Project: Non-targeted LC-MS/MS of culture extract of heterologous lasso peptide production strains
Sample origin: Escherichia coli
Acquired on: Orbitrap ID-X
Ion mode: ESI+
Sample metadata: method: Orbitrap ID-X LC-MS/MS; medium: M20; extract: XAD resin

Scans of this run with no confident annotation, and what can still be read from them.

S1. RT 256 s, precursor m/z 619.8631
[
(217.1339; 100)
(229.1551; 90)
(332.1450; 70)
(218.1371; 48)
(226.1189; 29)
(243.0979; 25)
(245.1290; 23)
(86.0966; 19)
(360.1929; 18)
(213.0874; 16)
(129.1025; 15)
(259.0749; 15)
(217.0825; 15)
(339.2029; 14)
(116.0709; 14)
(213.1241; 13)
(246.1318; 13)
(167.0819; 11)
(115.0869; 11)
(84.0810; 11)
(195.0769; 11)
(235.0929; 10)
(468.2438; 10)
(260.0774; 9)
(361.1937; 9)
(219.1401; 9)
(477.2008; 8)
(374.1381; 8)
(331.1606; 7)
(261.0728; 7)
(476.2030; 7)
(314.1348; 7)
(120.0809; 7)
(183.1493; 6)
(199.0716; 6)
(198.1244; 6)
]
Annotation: Low-mass fragments fit 167.0819 C8H11N2O2+, 129.1025 C6H13N2O+, 120.0809 C8H10N+, 116.0709 C5H10NO2+, 115.0869 C5H11N2O+, 86.0966 C5H12N+, 84.0810 C5H10N+. Often a marker: 86.0966 (leucine or isoleucine immonium); isomers are possible. No formula scored well. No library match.

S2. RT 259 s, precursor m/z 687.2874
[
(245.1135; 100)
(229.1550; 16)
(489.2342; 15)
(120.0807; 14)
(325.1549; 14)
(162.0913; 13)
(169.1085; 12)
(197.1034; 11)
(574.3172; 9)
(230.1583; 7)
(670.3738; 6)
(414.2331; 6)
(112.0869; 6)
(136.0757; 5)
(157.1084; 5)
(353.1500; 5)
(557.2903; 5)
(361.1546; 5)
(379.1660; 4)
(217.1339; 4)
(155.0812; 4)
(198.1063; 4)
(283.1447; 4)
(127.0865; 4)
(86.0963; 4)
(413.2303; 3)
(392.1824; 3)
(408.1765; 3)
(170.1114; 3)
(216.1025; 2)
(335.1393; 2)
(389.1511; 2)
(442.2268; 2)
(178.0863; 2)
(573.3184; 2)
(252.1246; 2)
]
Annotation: Low-mass fragments fit 169.1085 C7H13N4O+, 157.1084 C6H13N4O+, 136.0757 C8H10NO+, 120.0807 C8H10N+, 112.0869 C5H10N3+. No formula scored well. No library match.

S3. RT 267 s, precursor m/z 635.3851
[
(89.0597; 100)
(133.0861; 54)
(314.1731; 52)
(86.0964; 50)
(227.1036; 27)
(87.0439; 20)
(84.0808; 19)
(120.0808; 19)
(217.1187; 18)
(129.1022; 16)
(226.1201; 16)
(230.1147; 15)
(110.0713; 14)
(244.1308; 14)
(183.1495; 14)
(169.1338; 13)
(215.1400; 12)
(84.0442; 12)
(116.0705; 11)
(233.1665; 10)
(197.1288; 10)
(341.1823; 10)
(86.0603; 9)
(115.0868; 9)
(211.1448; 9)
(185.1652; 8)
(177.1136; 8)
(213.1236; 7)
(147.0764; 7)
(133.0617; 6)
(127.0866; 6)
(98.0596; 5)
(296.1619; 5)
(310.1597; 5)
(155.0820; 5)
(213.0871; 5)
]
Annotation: Low-mass fragments fit 169.1338 C9H17N2O+, 129.1022 C6H13N2O+, 120.0808 C8H10N+, 110.0713 C5H8N3+, 89.0597 C4H9O2+, 87.0439 C4H7O2+, 86.0964 C5H12N+, 84.0808 C5H10N+. Often a marker: 120.0808 (phenylalanine immonium), 89.0597 (polyethylene glycol unit), 86.0964 (leucine or isoleucine immonium); isomers are possible. No formula scored well. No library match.

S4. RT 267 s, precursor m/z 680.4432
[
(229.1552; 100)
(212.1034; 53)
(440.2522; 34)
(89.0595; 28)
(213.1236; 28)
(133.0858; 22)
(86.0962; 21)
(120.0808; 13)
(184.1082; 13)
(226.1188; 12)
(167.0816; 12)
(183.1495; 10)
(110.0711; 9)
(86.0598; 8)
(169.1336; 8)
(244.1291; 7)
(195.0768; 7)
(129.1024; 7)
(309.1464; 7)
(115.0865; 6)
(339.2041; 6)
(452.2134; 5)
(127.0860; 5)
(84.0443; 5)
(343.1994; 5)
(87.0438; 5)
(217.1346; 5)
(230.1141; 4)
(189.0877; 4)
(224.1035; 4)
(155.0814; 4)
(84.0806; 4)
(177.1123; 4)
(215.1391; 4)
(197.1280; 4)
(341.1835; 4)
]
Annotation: Ion formula probably C30H66NO15+. This scan alone may not settle the call.

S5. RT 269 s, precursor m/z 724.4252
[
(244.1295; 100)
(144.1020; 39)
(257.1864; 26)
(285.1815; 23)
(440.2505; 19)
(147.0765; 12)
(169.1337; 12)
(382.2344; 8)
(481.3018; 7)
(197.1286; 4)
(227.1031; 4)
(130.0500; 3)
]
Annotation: Low-mass fragments fit 169.1337 C9H17N2O+, 147.0765 C5H11N2O3+, 144.1020 C7H14NO2+. No formula scored well. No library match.

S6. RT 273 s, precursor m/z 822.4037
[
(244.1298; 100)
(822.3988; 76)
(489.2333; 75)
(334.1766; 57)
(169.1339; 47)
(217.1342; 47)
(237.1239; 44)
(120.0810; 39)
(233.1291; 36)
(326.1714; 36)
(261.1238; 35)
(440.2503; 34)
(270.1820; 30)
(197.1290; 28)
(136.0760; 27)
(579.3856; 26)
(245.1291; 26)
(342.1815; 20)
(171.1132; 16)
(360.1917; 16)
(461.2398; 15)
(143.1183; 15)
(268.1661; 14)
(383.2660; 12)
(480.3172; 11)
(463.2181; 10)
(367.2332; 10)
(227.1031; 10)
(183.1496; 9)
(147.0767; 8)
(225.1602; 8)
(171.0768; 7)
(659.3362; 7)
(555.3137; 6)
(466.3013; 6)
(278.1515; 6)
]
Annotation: Ion formula probably C41H56N7O11+. Confidence 0.51.

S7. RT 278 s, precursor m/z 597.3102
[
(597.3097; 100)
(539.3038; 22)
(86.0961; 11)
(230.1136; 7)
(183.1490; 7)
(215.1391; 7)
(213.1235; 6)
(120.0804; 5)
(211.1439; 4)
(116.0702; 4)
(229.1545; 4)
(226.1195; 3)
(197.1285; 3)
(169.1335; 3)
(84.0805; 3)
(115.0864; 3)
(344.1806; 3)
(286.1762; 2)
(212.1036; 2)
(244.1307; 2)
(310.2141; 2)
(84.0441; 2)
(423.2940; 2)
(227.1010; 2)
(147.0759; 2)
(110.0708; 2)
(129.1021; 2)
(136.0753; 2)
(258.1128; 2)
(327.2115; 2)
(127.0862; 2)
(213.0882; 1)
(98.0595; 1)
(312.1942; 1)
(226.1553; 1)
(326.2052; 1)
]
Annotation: Low-mass fragments fit 169.1335 C9H17N2O+, 147.0759 C5H11N2O3+, 120.0804 C8H10N+, 116.0702 C5H10NO2+, 115.0864 C5H11N2O+, 86.0961 C5H12N+, 84.0805 C5H10N+, 84.0441 C4H6NO+. Often a marker: 120.0804 (phenylalanine immonium), 86.0961 (leucine or isoleucine immonium); isomers are possible. Formula candidates: C23H45N6O12+ (score 0.14, explains 100%). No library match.

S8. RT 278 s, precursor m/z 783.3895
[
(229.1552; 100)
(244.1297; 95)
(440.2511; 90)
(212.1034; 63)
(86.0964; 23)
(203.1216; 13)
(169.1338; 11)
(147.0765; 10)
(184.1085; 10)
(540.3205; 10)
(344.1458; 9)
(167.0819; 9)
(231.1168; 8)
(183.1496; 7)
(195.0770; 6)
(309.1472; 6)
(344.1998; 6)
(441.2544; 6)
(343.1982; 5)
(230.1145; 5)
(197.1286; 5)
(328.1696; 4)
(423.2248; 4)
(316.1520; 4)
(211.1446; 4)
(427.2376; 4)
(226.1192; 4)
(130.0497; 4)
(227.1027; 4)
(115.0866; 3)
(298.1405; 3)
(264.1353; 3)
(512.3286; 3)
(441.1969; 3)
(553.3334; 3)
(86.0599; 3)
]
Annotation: Low-mass fragments fit 169.1338 C9H17N2O+, 167.0819 C8H11N2O2+, 147.0765 C5H11N2O3+, 86.0964 C5H12N+. Often a marker: 86.0964 (leucine or isoleucine immonium); isomers are possible. No formula scored well. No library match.

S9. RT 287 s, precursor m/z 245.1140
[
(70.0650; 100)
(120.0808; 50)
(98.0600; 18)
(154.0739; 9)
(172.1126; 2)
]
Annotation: Ion formula probably C10H17N2O5+. The call may need more than this one scan. Confidence 0.63.
Candidates for C10H16N2O5 [M+H]+, with the chance of each: Prolylglutamic acid, O=C(O)CCC(NC(=O)C1CCCN1)C(=O)O (0.34); not listed (0.66)

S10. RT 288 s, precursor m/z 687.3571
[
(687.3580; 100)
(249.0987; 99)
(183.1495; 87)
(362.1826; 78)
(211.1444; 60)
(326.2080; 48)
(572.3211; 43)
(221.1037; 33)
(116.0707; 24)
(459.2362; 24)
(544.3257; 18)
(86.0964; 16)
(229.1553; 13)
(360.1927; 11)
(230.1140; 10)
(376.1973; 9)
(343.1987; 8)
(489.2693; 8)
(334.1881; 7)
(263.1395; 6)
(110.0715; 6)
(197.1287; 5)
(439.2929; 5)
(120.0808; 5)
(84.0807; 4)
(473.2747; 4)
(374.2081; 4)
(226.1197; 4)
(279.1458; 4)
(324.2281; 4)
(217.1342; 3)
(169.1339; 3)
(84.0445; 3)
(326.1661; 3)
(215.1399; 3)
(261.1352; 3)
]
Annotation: Low-mass fragments fit 116.0707 C5H10NO2+, 110.0715 C5H8N3+, 86.0964 C5H12N+. Often a marker: 86.0964 (leucine or isoleucine immonium); isomers are possible. No formula scored well. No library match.

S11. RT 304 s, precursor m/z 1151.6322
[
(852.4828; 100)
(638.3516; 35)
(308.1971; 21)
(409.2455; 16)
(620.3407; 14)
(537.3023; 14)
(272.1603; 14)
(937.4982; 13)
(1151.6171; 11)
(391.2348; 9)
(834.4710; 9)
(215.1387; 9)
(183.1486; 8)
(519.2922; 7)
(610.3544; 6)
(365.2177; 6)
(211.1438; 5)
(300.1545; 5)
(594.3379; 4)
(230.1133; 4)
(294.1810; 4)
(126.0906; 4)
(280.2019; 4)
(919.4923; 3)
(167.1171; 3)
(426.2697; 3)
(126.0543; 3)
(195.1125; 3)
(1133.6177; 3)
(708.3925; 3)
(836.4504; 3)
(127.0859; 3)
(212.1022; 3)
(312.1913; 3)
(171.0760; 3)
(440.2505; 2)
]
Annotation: Ion formula probably C52H87N12O17+. Confidence 0.78.

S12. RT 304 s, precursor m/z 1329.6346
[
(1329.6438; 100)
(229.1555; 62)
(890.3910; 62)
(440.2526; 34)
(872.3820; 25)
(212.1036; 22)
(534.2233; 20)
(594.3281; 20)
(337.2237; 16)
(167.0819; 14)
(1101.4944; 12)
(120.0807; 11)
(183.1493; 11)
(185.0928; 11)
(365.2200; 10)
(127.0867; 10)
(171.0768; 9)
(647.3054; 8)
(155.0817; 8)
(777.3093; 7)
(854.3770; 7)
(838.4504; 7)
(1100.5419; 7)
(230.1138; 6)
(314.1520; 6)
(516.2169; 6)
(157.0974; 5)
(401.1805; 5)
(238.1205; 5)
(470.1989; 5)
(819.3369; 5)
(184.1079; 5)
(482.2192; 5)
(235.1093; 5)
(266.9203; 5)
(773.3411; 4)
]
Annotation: Low-mass fragments fit 171.0768 C7H11N2O3+, 167.0819 C8H11N2O2+, 157.0974 C7H13N2O2+, 155.0817 C7H11N2O2+, 127.0867 C6H11N2O+, 120.0807 C8H10N+. Often a marker: 120.0807 (phenylalanine immonium); isomers are possible. No formula scored well. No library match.

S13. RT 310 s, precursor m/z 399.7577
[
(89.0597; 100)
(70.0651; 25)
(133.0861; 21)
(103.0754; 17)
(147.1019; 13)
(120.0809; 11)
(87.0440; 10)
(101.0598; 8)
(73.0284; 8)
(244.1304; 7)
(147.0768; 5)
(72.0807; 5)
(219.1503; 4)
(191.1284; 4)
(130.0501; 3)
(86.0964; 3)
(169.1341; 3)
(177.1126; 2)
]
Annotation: Low-mass fragments fit 147.1019 C7H15O3+, 120.0809 C8H10N+, 103.0754 C5H11O2+, 101.0598 C5H9O2+, 89.0597 C4H9O2+, 87.0440 C4H7O2+, 73.0284 C3H5O2+, 70.0651 C4H8N+. Often a marker: 89.0597 (polyethylene glycol unit), 70.0651 (proline immonium); isomers are possible. No formula scored well. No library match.

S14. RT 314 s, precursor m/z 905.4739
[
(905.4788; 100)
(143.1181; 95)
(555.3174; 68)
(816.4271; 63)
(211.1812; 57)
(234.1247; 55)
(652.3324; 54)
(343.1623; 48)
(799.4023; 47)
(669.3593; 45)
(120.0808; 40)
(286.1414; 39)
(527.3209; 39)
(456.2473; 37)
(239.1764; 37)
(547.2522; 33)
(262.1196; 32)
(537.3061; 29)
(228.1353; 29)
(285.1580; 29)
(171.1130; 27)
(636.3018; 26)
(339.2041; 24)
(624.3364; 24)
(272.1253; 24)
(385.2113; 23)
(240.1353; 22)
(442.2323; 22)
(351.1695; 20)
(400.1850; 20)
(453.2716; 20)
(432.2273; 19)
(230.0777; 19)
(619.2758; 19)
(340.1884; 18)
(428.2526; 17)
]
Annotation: Low-mass fragments fit 171.1130 C8H15N2O2+, 143.1181 C7H15N2O+, 120.0808 C8H10N+. Often a marker: 120.0808 (phenylalanine immonium); isomers are possible. No formula scored well. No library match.

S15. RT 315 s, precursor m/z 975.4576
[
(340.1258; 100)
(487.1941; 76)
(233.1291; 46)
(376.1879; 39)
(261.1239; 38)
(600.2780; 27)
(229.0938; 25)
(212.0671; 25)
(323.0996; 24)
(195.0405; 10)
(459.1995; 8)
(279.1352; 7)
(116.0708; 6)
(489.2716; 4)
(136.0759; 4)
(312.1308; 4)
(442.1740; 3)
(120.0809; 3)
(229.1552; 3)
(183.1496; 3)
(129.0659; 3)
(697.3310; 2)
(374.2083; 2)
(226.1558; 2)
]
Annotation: Ion formula probably C47H63N10O13+. Confidence 0.60.

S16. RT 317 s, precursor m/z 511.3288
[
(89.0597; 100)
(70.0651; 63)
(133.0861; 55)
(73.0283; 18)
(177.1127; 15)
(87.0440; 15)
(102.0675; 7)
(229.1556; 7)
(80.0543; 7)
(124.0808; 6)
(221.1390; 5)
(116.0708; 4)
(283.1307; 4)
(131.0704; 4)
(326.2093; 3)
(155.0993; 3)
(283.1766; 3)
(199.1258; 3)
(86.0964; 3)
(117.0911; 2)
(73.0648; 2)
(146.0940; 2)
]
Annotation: Low-mass fragments fit 89.0597 C4H9O2+, 87.0440 C4H7O2+, 73.0283 C3H5O2+, 70.0651 C4H8N+. Often a marker: 89.0597 (polyethylene glycol unit), 70.0651 (proline immonium); isomers are possible. No formula scored well. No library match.
